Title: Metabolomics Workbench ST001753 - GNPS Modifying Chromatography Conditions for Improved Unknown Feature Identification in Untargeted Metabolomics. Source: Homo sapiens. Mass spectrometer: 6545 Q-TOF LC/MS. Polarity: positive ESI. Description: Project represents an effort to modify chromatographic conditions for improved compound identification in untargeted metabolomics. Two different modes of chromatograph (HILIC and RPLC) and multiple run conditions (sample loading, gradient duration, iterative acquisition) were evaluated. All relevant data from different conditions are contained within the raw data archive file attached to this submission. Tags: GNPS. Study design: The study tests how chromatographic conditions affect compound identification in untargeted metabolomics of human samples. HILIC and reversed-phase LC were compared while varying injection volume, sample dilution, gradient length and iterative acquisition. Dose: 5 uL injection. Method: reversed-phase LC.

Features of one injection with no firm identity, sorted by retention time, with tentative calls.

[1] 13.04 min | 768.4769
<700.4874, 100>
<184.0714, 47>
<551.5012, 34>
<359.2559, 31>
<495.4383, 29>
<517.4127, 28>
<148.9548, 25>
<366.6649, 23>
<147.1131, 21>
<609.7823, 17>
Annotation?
No confident match or formula.

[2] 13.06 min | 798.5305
<723.5447, 100>
<184.0730, 74> "C5H15NO4P+"
<724.5395, 53>
<104.1068, 22> "C5H14NO+"
<281.0002, 19>
<725.5381, 19>
<780.5792, 17>
<540.4778, 17> "C36H62NO2+"
<752.4786, 15>
<615.4949, 14> "C39H67O5+ (loss of C4H10NO5P)"
What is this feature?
Ion formula probably C43H77NO10P+. Likely class: Glycerophospholipids.

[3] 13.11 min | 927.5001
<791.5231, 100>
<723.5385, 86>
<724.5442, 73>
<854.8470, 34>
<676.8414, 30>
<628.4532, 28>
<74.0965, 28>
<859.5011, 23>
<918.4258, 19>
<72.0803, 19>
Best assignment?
Low-mass fragments fit 74.0965 C4H12N+, 72.0803 C4H10N+.

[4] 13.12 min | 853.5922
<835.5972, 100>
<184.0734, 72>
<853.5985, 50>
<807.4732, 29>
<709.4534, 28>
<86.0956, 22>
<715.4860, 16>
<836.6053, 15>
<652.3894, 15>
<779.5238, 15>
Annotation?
Low-mass fragments fit 86.0956 C5H12N+.

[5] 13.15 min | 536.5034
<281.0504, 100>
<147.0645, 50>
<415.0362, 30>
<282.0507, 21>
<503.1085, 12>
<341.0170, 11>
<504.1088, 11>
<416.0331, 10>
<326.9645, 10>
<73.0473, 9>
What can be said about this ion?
Likely siloxane background ion.

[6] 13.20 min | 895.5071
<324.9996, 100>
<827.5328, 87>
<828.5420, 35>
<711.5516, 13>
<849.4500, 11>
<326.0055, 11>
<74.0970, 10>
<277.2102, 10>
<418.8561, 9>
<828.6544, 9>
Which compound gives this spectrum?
Low-mass fragments fit 74.0970 C4H12N+.

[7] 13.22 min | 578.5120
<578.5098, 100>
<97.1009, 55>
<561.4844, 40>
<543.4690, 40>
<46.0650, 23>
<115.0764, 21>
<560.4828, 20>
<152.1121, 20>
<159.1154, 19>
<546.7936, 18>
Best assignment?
Losses from the precursor: NH3 to 561.4844. Low-mass fragments fit 115.0764 C6H11O2+, 97.1009 C7H13+, 46.0650 C2H8N+.

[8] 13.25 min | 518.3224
<459.2489, 100> "C21H41NaO7P+ (loss of C3H9N)"
<104.1071, 77> "C5H14NO+"
<88.1122, 51> "C5H14N+"
<518.3206, 38> "precursor"
<281.0500, 16>
<455.1754, 16>
<146.9799, 14>
<376.7822, 7>
<473.1163, 7>
<469.7453, 7>
Best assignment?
Probably LPC 16:0, C24H50NO7P, as [M+Na]+.

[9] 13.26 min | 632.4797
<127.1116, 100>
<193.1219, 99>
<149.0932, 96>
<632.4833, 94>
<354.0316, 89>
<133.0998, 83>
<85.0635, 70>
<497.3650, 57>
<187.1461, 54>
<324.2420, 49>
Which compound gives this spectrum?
Not annotated.

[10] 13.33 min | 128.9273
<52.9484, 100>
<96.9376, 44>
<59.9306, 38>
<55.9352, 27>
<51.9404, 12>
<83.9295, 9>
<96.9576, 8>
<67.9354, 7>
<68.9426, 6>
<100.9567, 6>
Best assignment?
Likely inorganic or metal-containing ion.

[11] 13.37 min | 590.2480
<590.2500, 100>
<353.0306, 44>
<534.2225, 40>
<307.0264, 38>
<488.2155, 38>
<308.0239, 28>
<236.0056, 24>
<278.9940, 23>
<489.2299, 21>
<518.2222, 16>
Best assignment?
Unassigned.

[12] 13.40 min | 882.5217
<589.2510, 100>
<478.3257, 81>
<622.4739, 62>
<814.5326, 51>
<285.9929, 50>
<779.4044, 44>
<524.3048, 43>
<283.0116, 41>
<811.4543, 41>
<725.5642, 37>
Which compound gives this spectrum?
No confident match or formula.

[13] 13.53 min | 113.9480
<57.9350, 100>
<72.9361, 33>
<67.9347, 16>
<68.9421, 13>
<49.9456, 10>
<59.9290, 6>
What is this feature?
Likely inorganic or metal-containing ion.

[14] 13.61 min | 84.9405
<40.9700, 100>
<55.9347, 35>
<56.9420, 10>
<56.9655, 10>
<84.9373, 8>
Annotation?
Likely inorganic or metal-containing ion.

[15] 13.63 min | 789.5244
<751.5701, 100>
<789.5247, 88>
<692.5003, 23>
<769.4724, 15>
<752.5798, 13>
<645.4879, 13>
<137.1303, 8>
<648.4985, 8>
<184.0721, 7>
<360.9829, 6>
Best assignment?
Ion formula probably C43H76NNaO8P+. What was isolated is the M+1 isotope of that ion.

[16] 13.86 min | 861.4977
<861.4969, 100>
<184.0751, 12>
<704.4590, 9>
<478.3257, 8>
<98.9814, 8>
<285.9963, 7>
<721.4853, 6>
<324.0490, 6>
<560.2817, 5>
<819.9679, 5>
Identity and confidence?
No confident match or formula.

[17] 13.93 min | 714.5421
<714.5358, 100> "precursor"
<655.4569, 53>
<184.0696, 50>
<337.2675, 42>
<146.9753, 12>
<600.7867, 12>
<575.7399, 10>
<531.4560, 9>
<510.4857, 3> "C32H64NO3+"
Annotation?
Ion formula probably C38H78NNaO7P+.

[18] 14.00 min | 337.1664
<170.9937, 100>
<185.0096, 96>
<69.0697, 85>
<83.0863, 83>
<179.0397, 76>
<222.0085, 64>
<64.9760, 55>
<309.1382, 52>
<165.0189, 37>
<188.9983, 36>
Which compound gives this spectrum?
Low-mass fragments fit 83.0863 C6H11+, 69.0697 C5H9+.

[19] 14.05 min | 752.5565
<611.5381, 100> "C41H71O3+ (loss of C2H8NO4P)"
<694.5159, 39> "C40H73NO6P+ (loss of C3H6O)"
<612.5378, 28>
<752.5573, 13> "precursor"
<44.0508, 12>
<330.2824, 11>
<109.1014, 11> "C8H13+"
<360.2617, 10>
<184.1156, 9>
<361.2707, 9> "C23H37O3+"
Best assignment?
Probably LPE 38:5, C43H78NO7P, as [M+H]+.

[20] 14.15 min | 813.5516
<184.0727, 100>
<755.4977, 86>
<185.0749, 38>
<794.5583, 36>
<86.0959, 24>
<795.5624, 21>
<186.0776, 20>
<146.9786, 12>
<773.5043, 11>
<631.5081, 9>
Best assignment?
Low-mass fragments fit 86.0959 C5H12N+.

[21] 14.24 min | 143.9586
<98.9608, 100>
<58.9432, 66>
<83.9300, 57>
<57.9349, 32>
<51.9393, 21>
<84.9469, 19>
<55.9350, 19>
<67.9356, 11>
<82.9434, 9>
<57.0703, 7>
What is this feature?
Likely inorganic or metal-containing ion.

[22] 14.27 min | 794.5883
<184.0732, 100> "C5H15NO4P+"
<653.5514, 3>
What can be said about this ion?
Ion formula probably C42H85NO10P+. Likely class: Glycerophospholipids.

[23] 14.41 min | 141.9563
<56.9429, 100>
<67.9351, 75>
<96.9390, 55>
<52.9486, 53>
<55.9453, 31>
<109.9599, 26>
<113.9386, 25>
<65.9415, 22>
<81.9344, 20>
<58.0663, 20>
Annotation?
Likely inorganic or metal-containing ion.

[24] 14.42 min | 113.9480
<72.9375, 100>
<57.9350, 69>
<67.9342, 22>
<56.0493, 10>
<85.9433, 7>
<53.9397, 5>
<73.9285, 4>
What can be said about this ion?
Likely inorganic or metal-containing ion.

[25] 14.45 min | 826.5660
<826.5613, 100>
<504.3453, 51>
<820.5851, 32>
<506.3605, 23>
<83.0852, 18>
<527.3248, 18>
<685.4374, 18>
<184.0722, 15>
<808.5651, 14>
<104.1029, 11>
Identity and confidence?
Low-mass fragments fit 83.0852 C6H11+.

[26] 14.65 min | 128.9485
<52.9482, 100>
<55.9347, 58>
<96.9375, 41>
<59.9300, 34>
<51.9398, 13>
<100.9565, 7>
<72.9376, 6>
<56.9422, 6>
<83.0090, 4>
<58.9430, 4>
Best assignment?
Likely inorganic or metal-containing ion.

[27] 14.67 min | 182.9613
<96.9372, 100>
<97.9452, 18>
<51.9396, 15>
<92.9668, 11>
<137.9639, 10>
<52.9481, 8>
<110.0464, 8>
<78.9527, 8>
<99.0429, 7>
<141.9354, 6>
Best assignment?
Likely inorganic or metal-containing ion.

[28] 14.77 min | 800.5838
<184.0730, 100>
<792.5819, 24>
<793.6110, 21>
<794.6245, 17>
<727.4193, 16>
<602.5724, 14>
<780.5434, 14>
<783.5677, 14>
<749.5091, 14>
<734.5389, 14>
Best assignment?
A weak lead: PC 36:3;O, C44H82NO9P, [M+H]+.

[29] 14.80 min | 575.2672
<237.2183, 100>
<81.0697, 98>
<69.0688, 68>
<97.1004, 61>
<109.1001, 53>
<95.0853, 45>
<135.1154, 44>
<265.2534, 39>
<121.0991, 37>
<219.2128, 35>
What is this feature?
Low-mass fragments fit 97.1004 C7H13+, 95.0853 C7H11+, 81.0697 C6H9+, 69.0688 C5H9+. Tentative formulas, best first: C25H44NaO13+ 0.21.

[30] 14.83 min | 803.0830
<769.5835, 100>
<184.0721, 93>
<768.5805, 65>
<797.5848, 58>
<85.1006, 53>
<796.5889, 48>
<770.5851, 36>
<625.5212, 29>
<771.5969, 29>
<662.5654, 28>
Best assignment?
Low-mass fragments fit 85.1006 C6H13+.
